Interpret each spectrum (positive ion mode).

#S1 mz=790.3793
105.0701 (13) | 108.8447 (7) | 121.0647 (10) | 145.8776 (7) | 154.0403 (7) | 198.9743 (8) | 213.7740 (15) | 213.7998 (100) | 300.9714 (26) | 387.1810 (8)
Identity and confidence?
Tentative composition C44H56NO12+. Another ion of the same compound would help confirm this. Much of the strong signal is not assigned to this ion. RT 6.4 min. CE 40.

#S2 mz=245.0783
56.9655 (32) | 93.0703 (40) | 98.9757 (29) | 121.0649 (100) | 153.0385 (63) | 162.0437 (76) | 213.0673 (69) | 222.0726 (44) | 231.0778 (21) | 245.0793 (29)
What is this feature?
Low-mass fragments fit 93.0703 C7H9+. Formula: undetermined. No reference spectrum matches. The spectrum may be mixed. RT 6.4 min. CE 40.

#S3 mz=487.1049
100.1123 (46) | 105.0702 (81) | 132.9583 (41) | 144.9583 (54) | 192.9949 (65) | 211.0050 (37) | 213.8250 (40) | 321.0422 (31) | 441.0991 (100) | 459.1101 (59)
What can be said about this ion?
Precursor loses CO to 459.1101, CH2O2 to 441.0991. Low-mass fragments fit 105.0702 C8H9+, 100.1123 C6H14N+. Formula: undetermined. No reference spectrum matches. RT 6.4 min. CE 40.

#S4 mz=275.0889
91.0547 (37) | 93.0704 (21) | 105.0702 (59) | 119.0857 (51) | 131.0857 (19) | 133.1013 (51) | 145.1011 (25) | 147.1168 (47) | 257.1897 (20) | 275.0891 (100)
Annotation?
Likely formula C13H16O5 ([M+Na]+, ion C13H16NaO5+). RT 6.4 min. CE 40.
Peaks:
- 275.0891 C13H16NaO5+ (precursor)
- 147.1168 C11H15+
- 145.1011 C11H13+
- 133.1013 C10H13+
- 131.0857 C10H11+
- 119.0857 C9H11+
- 105.0702 C8H9+
- 93.0704 C7H9+
- 91.0547 C7H7+

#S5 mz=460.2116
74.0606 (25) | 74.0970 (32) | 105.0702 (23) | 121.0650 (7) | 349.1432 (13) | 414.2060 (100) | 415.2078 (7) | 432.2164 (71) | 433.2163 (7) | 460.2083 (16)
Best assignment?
Precursor loses CO to 432.2164, CH2O2 to 414.2060. Candidate ion formulas, none certain: C20H34N3O7S+, score 0.65; C21H35NO8P+, score 0.09. The first would be C20H33N3O7S as [M+H]+. Assuming C20H34N3O7S+: main product ions: 432.2164 C19H34N3O6S+, 414.2060 C19H32N3O5S+, 349.1432 C14H25N2O6S+, 121.0650 C8H9O+, 105.0702 C8H9+, 74.0970 C4H12N+, 74.0606 C3H8NO+. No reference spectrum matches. RT 6.4 min. CE 40.

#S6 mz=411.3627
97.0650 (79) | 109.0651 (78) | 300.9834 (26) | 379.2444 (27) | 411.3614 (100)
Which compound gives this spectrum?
Likely formula C29H46O ([M+H]+, ion C29H47O+). Class: Steroids and steroid derivatives. The spectrum may be mixed. RT 6.4 min. CE 40.
Peaks:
- 411.3614 C29H47O+ (precursor)
- 109.0651 C7H9O+
- 97.0650 C6H9O+
Ranked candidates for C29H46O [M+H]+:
- Stigmasta-4,22-dien-3-one, CCC(C=CC(C)C1CCC2C3CCC4=CC(=O)CCC4(C)C3CCC12C)C(C)C 30%
- C=C(CCC(C)C1CCC2C3CCC4=CC(=O)CCC4(C)C3CCC12C)C(C)CC 6%
- CC(C)=C(C)CCC(C)C1CCC2C3C(C)CC4=CC(=O)CCC4(C)C3CCC12C 3%
- something else 61%

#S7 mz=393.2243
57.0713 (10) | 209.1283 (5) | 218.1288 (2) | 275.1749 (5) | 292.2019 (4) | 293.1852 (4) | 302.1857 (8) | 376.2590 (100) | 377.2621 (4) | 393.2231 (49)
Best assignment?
Tentative composition C20H34NaO6+. This scan alone may not settle the call. Much of the strong signal is not assigned to this ion. The spectrum may be mixed. RT 6.4 min. CE 40.

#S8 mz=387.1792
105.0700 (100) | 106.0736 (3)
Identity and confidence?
Tentatively Cc1ccc(C2OC3COC(c4ccc(C)cc4)OC3C(C(O)CO)O2)cc1 (C22H26O6, [M+H]+). RT 6.4 min. CE 40.
Peaks:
- 105.0700 C8H9+
Ranked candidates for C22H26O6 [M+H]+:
- Cc1ccc(C2OC3COC(c4ccc(C)cc4)OC3C(C(O)CO)O2)cc1 59%
- something else 41%

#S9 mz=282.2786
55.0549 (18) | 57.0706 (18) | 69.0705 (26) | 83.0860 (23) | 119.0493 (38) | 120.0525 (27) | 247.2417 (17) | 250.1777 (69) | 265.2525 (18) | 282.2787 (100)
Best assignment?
The ion is C18H36NO+. Class: Fatty Acyls. The spectrum may be mixed. RT 6.4 min. CE 40.
Peaks:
- 282.2787 C18H36NO+ (precursor)
- 265.2525 C18H33O+ loss of NH3
- 247.2417 C18H31+ loss of H2O + NH3
- 83.0860 C6H11+
- 69.0705 C5H9+
- 57.0706 C4H9+
- 55.0549 C4H7+

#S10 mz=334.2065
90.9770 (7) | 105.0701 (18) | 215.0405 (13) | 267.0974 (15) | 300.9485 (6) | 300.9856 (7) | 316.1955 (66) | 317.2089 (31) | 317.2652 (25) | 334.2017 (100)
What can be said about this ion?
Low-mass fragments fit 105.0701 C8H9+. Formula: undetermined. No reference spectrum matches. The spectrum may be mixed. RT 6.4 min. CE 40.

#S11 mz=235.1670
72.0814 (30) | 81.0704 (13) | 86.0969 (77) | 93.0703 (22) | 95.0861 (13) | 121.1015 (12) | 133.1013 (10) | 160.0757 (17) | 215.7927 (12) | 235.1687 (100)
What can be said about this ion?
Low-mass fragments fit 95.0861 C7H11+, 86.0969 C5H12N+, 81.0704 C6H9+, 72.0814 C4H10N+. Commonly read as 86.0969 (leucine or isoleucine immonium), though other structures fit. Formula: undetermined. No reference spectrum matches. The spectrum may be mixed. RT 6.4 min. CE 40.

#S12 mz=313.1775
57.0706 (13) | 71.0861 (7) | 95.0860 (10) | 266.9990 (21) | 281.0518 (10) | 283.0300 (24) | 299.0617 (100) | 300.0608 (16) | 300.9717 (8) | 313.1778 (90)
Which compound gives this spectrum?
Low-mass fragments fit 95.0860 C7H11+, 71.0861 C5H11+, 57.0706 C4H9+. Formula: undetermined. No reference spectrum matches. The spectrum may be mixed. RT 6.4 min. CE 40.

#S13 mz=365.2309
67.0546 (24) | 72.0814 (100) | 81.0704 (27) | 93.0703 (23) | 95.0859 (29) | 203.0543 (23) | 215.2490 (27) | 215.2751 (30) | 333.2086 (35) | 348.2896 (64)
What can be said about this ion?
Low-mass fragments fit 95.0859 C7H11+, 93.0703 C7H9+, 81.0704 C6H9+, 72.0814 C4H10N+, 67.0546 C5H7+. Formula: undetermined. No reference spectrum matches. The spectrum may be mixed. RT 6.4 min. CE 40.

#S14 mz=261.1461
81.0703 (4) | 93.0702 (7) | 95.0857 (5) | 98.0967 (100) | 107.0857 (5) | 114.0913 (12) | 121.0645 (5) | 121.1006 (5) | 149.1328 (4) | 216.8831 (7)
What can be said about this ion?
Low-mass fragments fit 98.0967 C6H12N+, 93.0702 C7H9+. Formula: undetermined. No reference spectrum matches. The spectrum may be mixed. RT 6.4 min. CE 40.

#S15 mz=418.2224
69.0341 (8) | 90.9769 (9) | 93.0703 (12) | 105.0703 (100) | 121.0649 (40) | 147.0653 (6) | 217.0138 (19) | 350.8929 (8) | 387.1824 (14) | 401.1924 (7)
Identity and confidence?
Precursor loses CH5N to 387.1824. Low-mass fragments fit 105.0703 C8H9+, 93.0703 C7H9+, 69.0341 C4H5O+. Formula: undetermined. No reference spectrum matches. RT 6.5 min. CE 40.

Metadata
Species: Triticum aestivum
Mass spectrometer: Thermo Q Exactive HF-X Orbitrap
Material: grain
Strain: Zhengmai 7698
Method: positive polarity, C18
Extract: 80% methanol
Sample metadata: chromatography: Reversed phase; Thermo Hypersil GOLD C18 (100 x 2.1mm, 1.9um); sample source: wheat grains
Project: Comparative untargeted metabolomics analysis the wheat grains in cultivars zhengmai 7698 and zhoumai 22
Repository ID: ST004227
